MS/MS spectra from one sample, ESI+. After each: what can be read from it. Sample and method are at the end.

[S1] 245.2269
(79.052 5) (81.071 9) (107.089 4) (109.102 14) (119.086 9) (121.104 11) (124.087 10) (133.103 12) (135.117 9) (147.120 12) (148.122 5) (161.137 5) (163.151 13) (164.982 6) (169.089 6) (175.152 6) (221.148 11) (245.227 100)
Ion formula probably C18H29+. Retention time: 9.7 min.

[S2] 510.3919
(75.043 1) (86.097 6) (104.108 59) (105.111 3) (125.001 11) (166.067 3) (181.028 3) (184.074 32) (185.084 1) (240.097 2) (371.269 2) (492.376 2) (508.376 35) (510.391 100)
Fragments with one fitting formula: 166.067 C12H8N+, 104.108 C5H14NO+, 86.097 C5H12N+. Often a marker: 104.108 (choline); isomers are possible. Retention time: 9.4 min.

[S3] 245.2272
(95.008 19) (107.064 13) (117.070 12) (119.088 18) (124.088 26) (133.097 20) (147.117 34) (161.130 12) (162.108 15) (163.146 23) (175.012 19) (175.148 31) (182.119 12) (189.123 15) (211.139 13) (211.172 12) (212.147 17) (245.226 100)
No confident match or formula. Retention time: 9.7 min.

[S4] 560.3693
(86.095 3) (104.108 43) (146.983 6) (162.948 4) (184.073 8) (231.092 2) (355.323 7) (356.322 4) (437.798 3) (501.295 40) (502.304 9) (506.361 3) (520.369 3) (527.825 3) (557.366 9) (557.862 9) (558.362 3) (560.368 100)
Fragments with one fitting formula: 104.108 C5H14NO+. Often a marker: 104.108 (choline); isomers are possible. Retention time: 9.6 min.

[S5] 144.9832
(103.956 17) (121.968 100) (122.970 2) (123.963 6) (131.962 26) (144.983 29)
Ion formula probably C5H2N2NaS+. The call may need more than this one scan. Some main peaks are unassigned, so the spectrum may be mixed. Retention time: 9.4 min.

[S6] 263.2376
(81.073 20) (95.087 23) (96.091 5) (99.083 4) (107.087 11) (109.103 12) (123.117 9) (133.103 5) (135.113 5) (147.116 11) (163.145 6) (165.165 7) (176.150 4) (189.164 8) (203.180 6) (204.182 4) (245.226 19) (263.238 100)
Composition C18H31O+; not identified further. Retention time: 9.6 min.

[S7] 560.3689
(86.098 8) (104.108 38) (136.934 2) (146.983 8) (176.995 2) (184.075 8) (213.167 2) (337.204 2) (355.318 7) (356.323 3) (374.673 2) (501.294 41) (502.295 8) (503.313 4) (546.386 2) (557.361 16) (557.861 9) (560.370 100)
Composition C27H56NNaO7P+; not identified further. A better scan would help confirm this. Retention time: 9.6 min.

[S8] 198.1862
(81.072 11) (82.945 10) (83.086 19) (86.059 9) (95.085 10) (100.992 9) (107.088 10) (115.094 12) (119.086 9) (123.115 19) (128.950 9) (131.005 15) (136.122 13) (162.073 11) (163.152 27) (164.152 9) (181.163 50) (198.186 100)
Ion formula probably C12H24NO+. A better scan would help confirm this. Retention time: 9.7 min.

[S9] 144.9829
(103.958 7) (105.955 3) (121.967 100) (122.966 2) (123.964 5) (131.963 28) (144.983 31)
Reads as inorganic or metal-containing ion. Estimated probability 0.80. Retention time: 9.6 min.

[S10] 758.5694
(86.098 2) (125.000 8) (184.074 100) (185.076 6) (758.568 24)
A weak lead: PC 34:2, C42H80NO8P, [M+H]+. Estimated probability 0.54. Retention time: 9.4 min.
Peak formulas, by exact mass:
758.568 C42H81NO8P+ (precursor)
184.074 C5H15NO4P+
125.000 C2H6O4P+

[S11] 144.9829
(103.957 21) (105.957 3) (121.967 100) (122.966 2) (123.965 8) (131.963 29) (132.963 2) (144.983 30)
Ion formula probably C5H2N2NaS+. The call may need more than this one scan. Some main peaks are unassigned, so the spectrum may be mixed. Retention time: 9.7 min.

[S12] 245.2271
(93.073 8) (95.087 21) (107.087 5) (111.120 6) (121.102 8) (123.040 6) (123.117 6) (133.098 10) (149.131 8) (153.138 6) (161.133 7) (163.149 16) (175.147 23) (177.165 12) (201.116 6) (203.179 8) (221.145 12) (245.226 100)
Losses from the precursor: C5H8 to 177.165. Fragments with one fitting formula: 163.149 C12H19+, 161.133 C12H17+, 123.117 C9H15+, 121.102 C9H13+, 107.087 C8H11+, 95.087 C7H11+. Retention time: 9.7 min.

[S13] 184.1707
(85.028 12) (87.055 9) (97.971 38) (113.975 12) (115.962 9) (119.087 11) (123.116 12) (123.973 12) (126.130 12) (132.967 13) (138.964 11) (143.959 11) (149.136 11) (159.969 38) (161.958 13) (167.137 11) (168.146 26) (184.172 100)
Unassigned. Retention time: 9.6 min.

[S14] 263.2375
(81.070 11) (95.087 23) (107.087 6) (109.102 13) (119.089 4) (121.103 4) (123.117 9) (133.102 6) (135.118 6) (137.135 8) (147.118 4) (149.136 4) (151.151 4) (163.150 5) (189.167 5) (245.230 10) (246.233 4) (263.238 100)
Composition C18H31O+; not identified further. A better scan would help confirm this. Estimated probability 0.98. Retention time: 9.6 min.
Peak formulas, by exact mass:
263.238 C18H31O+ (precursor)
163.150 C12H19+
147.118 C11H15+
135.118 C10H15+
133.102 C10H13+
123.117 C9H15+
109.102 C8H13+
107.087 C8H11+
95.087 C7H11+
81.070 C6H9+

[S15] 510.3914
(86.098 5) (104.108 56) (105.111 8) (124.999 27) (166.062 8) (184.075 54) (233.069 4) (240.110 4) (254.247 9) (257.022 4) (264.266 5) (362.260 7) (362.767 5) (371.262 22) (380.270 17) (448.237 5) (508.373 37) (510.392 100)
Fragments with one fitting formula: 104.108 C5H14NO+. Often a marker: 104.108 (choline); isomers are possible. Retention time: 9.5 min.

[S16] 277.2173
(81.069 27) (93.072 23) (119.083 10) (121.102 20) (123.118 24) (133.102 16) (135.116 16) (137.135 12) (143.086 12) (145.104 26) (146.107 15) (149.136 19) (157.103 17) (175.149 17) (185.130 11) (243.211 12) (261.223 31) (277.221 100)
Fragments with one fitting formula: 133.102 C10H13+, 123.118 C9H15+, 121.102 C9H13+. Retention time: 9.5 min.

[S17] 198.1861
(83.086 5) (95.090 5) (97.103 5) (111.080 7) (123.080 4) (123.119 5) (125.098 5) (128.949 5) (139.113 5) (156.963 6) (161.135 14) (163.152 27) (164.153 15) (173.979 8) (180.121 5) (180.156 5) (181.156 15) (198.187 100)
Ion formula probably C12H24NO+. A better scan would help confirm this. Retention time: 9.8 min.

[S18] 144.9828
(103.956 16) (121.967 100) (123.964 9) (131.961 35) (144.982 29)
Ion formula probably C5H2N2NaS+. The call may need more than this one scan. Some main peaks are unassigned, so the spectrum may be mixed. Retention time: 9.5 min.

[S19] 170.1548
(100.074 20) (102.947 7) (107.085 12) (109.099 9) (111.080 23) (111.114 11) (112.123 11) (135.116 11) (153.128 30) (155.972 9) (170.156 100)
Losses from the precursor: NH3 to 153.128. Fragments with one fitting formula: 153.128 C10H17O+. Retention time: 9.8 min.

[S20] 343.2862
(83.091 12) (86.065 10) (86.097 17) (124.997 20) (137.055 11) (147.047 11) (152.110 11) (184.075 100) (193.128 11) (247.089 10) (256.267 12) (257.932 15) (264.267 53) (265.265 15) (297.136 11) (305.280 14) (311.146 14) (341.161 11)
Fragments with one fitting formula: 86.097 C5H12N+. Retention time: 9.5 min.

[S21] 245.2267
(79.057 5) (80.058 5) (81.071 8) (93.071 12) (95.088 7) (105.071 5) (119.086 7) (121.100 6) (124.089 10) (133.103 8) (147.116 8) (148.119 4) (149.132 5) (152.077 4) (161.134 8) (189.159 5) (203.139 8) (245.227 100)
Composition C18H29+; not identified further. Possibly formed in the source. Retention time: 9.8 min.

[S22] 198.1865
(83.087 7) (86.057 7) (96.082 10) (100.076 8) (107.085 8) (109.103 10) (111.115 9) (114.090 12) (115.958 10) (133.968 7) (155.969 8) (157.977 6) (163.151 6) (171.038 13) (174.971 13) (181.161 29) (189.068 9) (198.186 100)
Losses from the precursor: NH3 to 181.161, H2O + NH3 to 163.151. Retention time: 9.6 min.

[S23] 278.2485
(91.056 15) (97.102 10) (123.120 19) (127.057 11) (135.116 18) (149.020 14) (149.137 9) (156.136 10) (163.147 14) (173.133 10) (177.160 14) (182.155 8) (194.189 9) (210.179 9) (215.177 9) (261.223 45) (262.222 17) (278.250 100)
Ion formula probably C18H32NO+. Retention time: 9.4 min.

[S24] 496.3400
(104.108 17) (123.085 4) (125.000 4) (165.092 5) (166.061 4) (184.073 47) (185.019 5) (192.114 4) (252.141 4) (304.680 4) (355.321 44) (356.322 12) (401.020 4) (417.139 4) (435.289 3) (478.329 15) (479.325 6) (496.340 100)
Composition C24H51NO7P+; not identified further. Retention time: 9.5 min.

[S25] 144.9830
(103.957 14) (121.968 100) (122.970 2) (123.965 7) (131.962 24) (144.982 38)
Ion formula probably C5H2N2NaS+. The call may need more than this one scan. Some main peaks are unassigned, so the spectrum may be mixed. Retention time: 9.5 min.

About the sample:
Organism: Mus musculus
Instrument: maXis 4G
Material: peripheral blood plasma
Dose: undiluted
Setting: germ-free
Extract: methanol
Dataset: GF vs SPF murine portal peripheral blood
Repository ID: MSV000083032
